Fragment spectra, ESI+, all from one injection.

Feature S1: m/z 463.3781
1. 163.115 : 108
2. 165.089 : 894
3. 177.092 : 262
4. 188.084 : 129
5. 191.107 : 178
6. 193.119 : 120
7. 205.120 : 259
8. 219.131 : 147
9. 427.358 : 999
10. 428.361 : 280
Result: Ion formula probably C29H51O4+. Elutes at 6.7 min.

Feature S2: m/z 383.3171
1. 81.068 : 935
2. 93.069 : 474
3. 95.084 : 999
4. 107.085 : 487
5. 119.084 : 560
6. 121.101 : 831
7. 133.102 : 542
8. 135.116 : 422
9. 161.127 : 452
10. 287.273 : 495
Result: Ion formula C23H43O4+; adduct and structure open. A better scan would help confirm this. Elutes at 6.5 min.

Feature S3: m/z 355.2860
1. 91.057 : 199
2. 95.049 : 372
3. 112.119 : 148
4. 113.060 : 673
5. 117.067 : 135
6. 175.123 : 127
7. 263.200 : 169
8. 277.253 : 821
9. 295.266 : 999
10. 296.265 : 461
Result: Ion formula probably C21H39O4+. A better scan would help confirm this. Elutes at 6.7 min.

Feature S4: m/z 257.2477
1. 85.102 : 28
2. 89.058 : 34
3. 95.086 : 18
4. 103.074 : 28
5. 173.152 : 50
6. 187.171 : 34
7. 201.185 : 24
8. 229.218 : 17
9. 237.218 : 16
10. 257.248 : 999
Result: Ion formula C16H33O2+; adduct and structure open. Elutes at 6.9 min.

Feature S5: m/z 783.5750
1. 401.268 : 107 "C25H37O4+"
2. 403.282 : 999 "C25H39O4+"
3. 404.284 : 239
4. 405.289 : 31
Result: Ion formula probably C48H79O8+. A better scan would help confirm this. Elutes at 6.6 min.

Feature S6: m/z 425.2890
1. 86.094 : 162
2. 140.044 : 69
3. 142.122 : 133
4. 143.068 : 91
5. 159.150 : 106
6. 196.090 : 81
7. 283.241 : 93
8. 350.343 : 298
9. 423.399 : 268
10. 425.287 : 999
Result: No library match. Formula: undetermined. Fragments with one fitting formula: 159.150 C8H19N2O+. Elutes at 6.6 min.

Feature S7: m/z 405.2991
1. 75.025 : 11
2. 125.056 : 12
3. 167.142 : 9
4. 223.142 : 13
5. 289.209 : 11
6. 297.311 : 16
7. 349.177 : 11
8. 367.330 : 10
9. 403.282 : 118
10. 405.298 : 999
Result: Ion formula probably C23H42NaO4+. This ion alone may not settle the call. Elutes at 6.5 min.

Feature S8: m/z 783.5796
1. 401.266 : 166 "C25H37O4+"
2. 402.270 : 31
3. 403.281 : 999 "C25H39O4+"
4. 404.285 : 221
5. 405.285 : 30
6. 522.526 : 110
7. 523.529 : 63
Result: Ion formula probably C48H79O8+. A better scan would help confirm this. Elutes at 6.8 min.

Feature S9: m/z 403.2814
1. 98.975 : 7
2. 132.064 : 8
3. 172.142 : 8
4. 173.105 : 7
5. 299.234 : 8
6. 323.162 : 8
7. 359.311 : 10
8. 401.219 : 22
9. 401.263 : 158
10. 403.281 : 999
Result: Ion formula probably C23H40NaO4+. A better scan would help confirm this. Elutes at 6.5 min.

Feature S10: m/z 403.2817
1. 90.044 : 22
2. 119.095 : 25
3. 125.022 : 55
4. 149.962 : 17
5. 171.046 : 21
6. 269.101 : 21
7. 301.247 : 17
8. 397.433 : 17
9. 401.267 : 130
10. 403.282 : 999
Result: Ion formula probably C23H40NaO4+. A better scan would help confirm this. Elutes at 6.8 min.

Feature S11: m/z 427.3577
1. 111.115 : 80
2. 121.101 : 82 "C9H13+"
3. 135.115 : 125
4. 137.091 : 141
5. 149.094 : 119
6. 165.090 : 999 "C10H13O2+"
7. 179.105 : 86
8. 189.092 : 102 "C12H13O2+"
9. 231.139 : 82
10. 427.359 : 271 "C29H47O2+ (precursor)"
Result: Ion formula probably C29H47O2+. Elutes at 6.7 min.
Chance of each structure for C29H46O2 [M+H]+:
  CC(C)=CCCC(C)=CCCC(C)CCCC1(C)CCc2c(C)c(O)c(C)c(C)c2O1: 21%
  Cc1c(C)c2c(c(C)c1O)CCC(C)(CCCC(C)CC=CC(C)C=CCC(C)C)O2: 10%
  CC(C)=CCCC(C)CCCC(C)=CCCC1(C)CCc2c(C)c(O)c(C)c(C)c2O1 (in silico): 3%
  something else: 66%

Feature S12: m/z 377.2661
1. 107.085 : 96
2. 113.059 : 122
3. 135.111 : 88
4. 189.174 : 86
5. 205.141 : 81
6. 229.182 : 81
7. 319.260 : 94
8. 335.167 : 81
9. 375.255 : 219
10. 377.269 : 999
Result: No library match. Formula: undetermined. Fragments with one fitting formula: 107.085 C8H11+. Elutes at 6.5 min.

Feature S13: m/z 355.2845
1. 87.046 : 127
2. 95.049 : 636 "C6H7O+"
3. 95.085 : 63 "C7H11+"
4. 107.083 : 97
5. 113.058 : 756
6. 114.062 : 87
7. 277.252 : 999 "C19H33O+"
8. 278.251 : 177
9. 295.264 : 915 "C19H35O2+"
10. 296.267 : 297
Result: Ion formula probably C21H39O4+. A better scan would help confirm this. Elutes at 6.7 min.

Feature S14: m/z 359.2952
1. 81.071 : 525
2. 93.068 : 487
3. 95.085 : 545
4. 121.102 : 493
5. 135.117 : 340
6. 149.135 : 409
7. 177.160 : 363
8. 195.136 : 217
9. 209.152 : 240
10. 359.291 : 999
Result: Ion formula probably C24H39O2+. A better scan would help confirm this. Elutes at 6.5 min.

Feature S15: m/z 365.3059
1. 81.069 : 637 "C6H9+"
2. 83.086 : 180
3. 91.054 : 204 "C7H7+"
4. 95.085 : 568 "C7H11+"
5. 121.102 : 334 "C9H13+"
6. 135.116 : 261 "C10H15+"
7. 287.274 : 837 "C21H35+"
8. 305.285 : 999
9. 306.286 : 204
10. 365.305 : 366 "C23H41O3+ (precursor)"
Result: Ion formula C23H41O3+; adduct and structure open. Elutes at 6.5 min.

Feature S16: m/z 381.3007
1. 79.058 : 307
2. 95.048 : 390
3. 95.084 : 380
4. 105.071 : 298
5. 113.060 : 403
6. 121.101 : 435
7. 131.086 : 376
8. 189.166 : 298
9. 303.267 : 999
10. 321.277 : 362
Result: Ion formula probably C23H41O4+. Some main peaks are unassigned, so the spectrum may be mixed. Elutes at 6.6 min.

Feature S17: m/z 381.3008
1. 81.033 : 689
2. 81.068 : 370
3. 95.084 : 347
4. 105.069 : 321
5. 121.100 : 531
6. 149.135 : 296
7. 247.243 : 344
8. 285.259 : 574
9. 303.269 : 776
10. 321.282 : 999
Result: Ion formula probably C23H41O4+. A better scan would help confirm this. Elutes at 6.6 min.

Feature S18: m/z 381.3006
1. 81.033 : 323 "C5H5O+"
2. 81.069 : 362 "C6H9+"
3. 91.056 : 248
4. 95.084 : 727 "C7H11+"
5. 113.059 : 347 "C6H9O2+"
6. 121.101 : 551 "C9H13+"
7. 131.084 : 294
8. 285.257 : 553 "C21H33+"
9. 303.269 : 847 "C21H35O+"
10. 321.277 : 999 "C21H37O2+"
Result: Ion formula probably C23H41O4+. Elutes at 6.6 min.
Chance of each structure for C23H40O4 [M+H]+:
  Persin, CCCCCC=CCC=CCCCCCCCC(=O)CC(O)COC(C)=O: 16%
  something else: 84%

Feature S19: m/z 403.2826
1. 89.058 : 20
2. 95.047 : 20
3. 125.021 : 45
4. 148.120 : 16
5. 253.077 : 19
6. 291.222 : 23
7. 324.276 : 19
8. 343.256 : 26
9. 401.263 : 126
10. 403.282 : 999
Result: Ion formula probably C23H40NaO4+. A better scan would help confirm this. Elutes at 6.5 min.

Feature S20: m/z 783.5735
1. 401.267 : 119 "C25H37O4+"
2. 402.265 : 34
3. 403.282 : 999 "C25H39O4+"
4. 404.284 : 253
Result: Ion formula probably C48H79O8+. A better scan would help confirm this. Elutes at 6.6 min.

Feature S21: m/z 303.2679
1. 79.054 : 253 "C6H7+"
2. 81.032 : 999
3. 81.068 : 338
4. 83.083 : 296
5. 91.053 : 425 "C7H7+"
6. 93.069 : 261 "C7H9+"
7. 95.085 : 384 "C7H11+"
8. 109.101 : 234 "C8H13+"
9. 121.099 : 226
10. 303.268 : 408 "C21H35O+ (precursor)"
Result: Ion formula C21H35O+; adduct and structure open. Elutes at 6.6 min.

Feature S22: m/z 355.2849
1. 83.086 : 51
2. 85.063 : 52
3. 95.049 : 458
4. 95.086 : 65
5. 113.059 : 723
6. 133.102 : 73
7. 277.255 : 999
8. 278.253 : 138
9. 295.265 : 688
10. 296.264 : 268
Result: Ion formula probably C21H39O4+. A better scan would help confirm this. Elutes at 6.7 min.

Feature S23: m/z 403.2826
1. 125.020 : 23 "C4H6NaO3+"
2. 137.059 : 430 "C8H9O2+"
3. 138.063 : 31
4. 163.076 : 64
5. 177.092 : 180
6. 178.094 : 29
7. 191.105 : 49 "C12H15O2+"
8. 401.269 : 23
9. 401.344 : 33
10. 403.282 : 999 "C23H40NaO4+ (precursor)"
Result: Ion C23H40NaO4+, likely [M+Na]+ of C23H40O4; structure open. A better scan would help confirm this. Elutes at 6.8 min.
Chance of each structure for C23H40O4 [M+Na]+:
  [(5E,12Z)-2-hydroxy-4-oxohenicosa-5,12-dienyl] acetate, CCCCCCCCC=CCCCCCC=CC(=O)CC(O)COC(C)=O: 16%
  something else: 84%

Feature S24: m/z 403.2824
1. 109.064 : 42 "C7H9O+"
2. 113.060 : 28 "C6H9O2+"
3. 125.022 : 44
4. 137.060 : 415 "C8H9O2+"
5. 151.075 : 23 "C9H11O2+"
6. 166.088 : 22
7. 177.093 : 101
8. 191.101 : 24
9. 401.267 : 35
10. 403.281 : 999 "C23H40NaO4+ (precursor)"
Result: Ion formula probably C23H40NaO4+. A better scan would help confirm this. Elutes at 6.8 min.
Chance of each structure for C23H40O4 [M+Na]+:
  [(5E,12Z)-2-hydroxy-4-oxohenicosa-5,12-dienyl] acetate, CCCCCCCCC=CCCCCCC=CC(=O)CC(O)COC(C)=O: 14%
  something else: 86%

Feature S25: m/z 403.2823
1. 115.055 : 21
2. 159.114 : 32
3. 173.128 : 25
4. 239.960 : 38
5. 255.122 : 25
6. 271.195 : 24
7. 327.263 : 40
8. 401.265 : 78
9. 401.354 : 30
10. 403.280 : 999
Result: Ion formula probably C23H40NaO4+. A better scan would help confirm this. Elutes at 6.8 min.

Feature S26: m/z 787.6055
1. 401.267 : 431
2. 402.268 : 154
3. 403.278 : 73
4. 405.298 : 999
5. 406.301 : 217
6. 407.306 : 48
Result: Ion C46H84NaO8+, likely [2M+Na]+ of C23H42O4; structure open. Class: Fatty Acyls. This ion alone may not settle the call. Elutes at 6.5 min.

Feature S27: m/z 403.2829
1. 81.070 : 40 "C6H9+"
2. 109.065 : 55 "C7H9O+"
3. 125.021 : 43 "C4H6NaO3+"
4. 137.059 : 985 "C8H9O2+"
5. 138.062 : 71
6. 163.074 : 61 "C8H12NaO2+"
7. 177.091 : 223 "C11H13O2+"
8. 191.108 : 60
9. 401.262 : 38
10. 403.282 : 999 "C23H40NaO4+ (precursor)"
Result: Ion C23H40NaO4+, likely [M+Na]+ of C23H40O4; structure open. A better scan would help confirm this. Elutes at 6.8 min.
Chance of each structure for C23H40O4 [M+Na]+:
  [(5E,12Z)-2-hydroxy-4-oxohenicosa-5,12-dienyl] acetate, CCCCCCCCC=CCCCCCC=CC(=O)CC(O)COC(C)=O: 16%
  something else: 84%

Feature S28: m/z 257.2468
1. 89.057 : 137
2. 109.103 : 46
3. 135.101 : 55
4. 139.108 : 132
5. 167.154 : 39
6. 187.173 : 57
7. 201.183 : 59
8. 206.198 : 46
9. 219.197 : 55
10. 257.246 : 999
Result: Ion formula probably C16H33O2+. Elutes at 6.8 min.

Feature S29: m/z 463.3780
1. 83.085 : 149 "C6H11+"
2. 97.099 : 140
3. 165.090 : 896 "C10H13O2+"
4. 191.109 : 157
5. 205.122 : 130 "C13H17O2+"
6. 219.138 : 103 "C14H19O2+"
7. 345.300 : 153 "C20H41O4+"
8. 399.326 : 102 "C27H43O2+"
9. 427.358 : 999 "C29H47O2+"
10. 428.360 : 243
Result: [M+H]+ of C29H50O4; a weak lead is Cc1c(C)c2c(c(C)c1O)CCC(C)(CCCC(C)CCCC(C)(O)CCCC(C)(C)O)O2 or something close to it. Class: Prenol lipids. Elutes at 6.7 min.
Chance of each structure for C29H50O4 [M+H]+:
  Cc1c(C)c2c(c(C)c1O)CCC(C)(CCCC(C)CCCC(C)(O)CCCC(C)(C)O)O2: 37%
  CC1=C(C)C(=O)C(CCC(C)(O)CCCC(C)CCCC(C)CCCC(C)(C)O)=C(C)C1=O: 10%
  Cc1c(C)c2c(c(C)c1O)CCC(C)(CCCC(C)CC(O)CC(C)CCCC(C)(C)O)O2: 9%
  Cc1c(C)c2c(c(C)c1O)CC(O)C(C)(CCCC(C)CCCC(C)CCCC(C)CO)O2 (in silico): 4%
  something else: 40%

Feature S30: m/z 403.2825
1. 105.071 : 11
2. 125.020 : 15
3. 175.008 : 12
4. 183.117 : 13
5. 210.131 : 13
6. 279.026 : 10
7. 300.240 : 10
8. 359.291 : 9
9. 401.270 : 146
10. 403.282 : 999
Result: Ion formula probably C23H40NaO4+. A better scan would help confirm this. Elutes at 6.7 min.

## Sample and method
Species: Homo sapiens
MS platform: maXis
Method: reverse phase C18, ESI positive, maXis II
Extract: methanol-water (1:1)
Material: feces
Clinical group: liver cirrhosis
Dataset: twin study
Tags: fecal, NAFLD, twins
Repository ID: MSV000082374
